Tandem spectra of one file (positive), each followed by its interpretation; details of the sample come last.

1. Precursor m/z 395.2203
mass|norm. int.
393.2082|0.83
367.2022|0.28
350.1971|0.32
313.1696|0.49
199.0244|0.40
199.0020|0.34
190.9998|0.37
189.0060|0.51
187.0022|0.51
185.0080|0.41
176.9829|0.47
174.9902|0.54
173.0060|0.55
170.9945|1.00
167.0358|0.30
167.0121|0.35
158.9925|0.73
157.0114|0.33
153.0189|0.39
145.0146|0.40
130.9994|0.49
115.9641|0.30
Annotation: Mass differences fit CH3NO to 350.1971. Ranked ion formulas (unconfirmed): C17H35N2O6S+ (score 0.16, explains 90%). RT 15.2 min.

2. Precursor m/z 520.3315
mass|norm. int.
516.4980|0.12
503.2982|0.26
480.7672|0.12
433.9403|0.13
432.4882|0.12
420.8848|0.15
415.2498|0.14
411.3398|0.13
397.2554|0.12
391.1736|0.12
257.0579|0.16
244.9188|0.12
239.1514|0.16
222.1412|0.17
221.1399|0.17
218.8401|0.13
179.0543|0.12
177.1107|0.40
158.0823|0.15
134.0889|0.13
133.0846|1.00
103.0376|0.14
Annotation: Likely undecaethylene glycol, OCCOCCOCCOCCOCCOCCOCCOCCOCCOCCOCCO (C22H46O12, [M+NH4]+). RT 5.4 min.

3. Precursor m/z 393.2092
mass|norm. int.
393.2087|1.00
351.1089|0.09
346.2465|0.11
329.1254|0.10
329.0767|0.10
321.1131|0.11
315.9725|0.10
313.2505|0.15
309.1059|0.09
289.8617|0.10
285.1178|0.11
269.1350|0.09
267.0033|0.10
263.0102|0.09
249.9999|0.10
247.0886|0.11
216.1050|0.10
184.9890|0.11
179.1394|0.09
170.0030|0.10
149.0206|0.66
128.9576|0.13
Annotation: Mass differences fit SO3 to 313.2505. RT 6.1 min.

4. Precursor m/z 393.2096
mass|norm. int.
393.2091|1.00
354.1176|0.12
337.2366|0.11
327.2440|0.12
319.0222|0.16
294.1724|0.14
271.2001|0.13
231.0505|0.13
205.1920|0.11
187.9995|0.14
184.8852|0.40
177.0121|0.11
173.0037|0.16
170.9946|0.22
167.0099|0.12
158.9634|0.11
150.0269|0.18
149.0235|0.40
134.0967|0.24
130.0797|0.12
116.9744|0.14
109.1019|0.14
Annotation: Not annotated. RT 15.0 min.

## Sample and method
Mass spectrometer: maXis
Sample metadata: run type: blank
Study: Cave Bacteria Metabolic Profiling
